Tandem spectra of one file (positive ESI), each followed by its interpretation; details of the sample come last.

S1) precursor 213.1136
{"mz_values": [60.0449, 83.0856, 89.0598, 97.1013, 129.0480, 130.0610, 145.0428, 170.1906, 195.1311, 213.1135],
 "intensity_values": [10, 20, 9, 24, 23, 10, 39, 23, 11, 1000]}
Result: Ion formula probably C12H13N4+. Another ion of the same compound would help confirm this. RT = 7.3 min

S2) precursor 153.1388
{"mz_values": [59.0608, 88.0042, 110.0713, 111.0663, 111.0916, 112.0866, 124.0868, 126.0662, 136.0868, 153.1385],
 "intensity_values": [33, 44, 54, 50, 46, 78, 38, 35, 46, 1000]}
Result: Ion formula probably C9H17N2+. A better scan would help confirm this. RT = 7.3 min

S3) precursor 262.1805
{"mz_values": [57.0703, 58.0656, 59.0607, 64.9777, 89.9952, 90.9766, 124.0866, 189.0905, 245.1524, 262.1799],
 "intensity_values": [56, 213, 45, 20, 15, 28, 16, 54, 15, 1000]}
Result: Ion formula probably C16H24NO2+. A better scan would help confirm this. RT = 7.3 min.
Fragment ions: 57.0703 C4H9+; 58.0656 C3H8N+; 189.0905 C12H13O2+ (loss of C4H11N); 245.1524 C16H21O2+ (loss of NH3); 262.1799 C16H24NO2+ (precursor)

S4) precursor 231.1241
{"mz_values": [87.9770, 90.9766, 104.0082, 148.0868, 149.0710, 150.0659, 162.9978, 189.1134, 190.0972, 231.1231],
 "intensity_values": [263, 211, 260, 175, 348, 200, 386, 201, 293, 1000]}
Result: Ion formula probably C12H15N4O+. This spectrum alone may not be enough to confirm it. RT = 7.3 min.
Fragment ions: 148.0868 C8H10N3+ (loss of C4H5NO); 149.0710 C8H9N2O+ (loss of C4H6N2); 150.0659 C7H8N3O+ (loss of C5H7N); 189.1134 C10H13N4+ (loss of C2H2O); 190.0972 C10H12N3O+ (loss of C2H3N); 231.1231 C12H15N4O+ (precursor)

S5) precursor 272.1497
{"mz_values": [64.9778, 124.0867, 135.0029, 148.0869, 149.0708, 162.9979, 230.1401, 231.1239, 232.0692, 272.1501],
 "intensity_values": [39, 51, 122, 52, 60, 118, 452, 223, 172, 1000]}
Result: Neutral losses: C2H2O to 230.1401. By mass alone: 124.0867 C6H10N3+. RT = 7.3 min

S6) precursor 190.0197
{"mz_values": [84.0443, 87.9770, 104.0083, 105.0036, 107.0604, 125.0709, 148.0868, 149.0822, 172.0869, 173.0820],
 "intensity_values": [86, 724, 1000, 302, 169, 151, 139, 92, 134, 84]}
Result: Unassigned. RT = 7.3 min

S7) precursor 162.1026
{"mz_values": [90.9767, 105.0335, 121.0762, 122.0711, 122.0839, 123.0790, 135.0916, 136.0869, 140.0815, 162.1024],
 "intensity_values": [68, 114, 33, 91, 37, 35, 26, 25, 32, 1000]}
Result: Likely formula C9H11N3 ([M+H]+, ion C9H12N3+). RT = 7.3 min.
Fragment ions: 121.0762 C7H9N2+ (loss of C2H3N); 122.0711 C6H8N3+ (loss of C3H4); 122.0839 C7H10N2+•; 123.0790 C6H9N3+•; 135.0916 C8H11N2+ (loss of HCN); 136.0869 C7H10N3+ (loss of C2H2); 162.1024 C9H12N3+ (precursor)

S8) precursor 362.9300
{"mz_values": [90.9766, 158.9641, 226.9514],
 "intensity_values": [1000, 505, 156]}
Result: Probably not a sample metabolite as such: salt cluster ion, C2H9O10SNa6+. RT = 7.4 min

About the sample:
Organism or sample type: Homo sapiens
Instrument: Q Exactive
Sample metadata: extract: ethanol-water (9:1); method: C18 reverse phase, positive ESI, Q Exactive; time: day 0; material: oral cavity swab
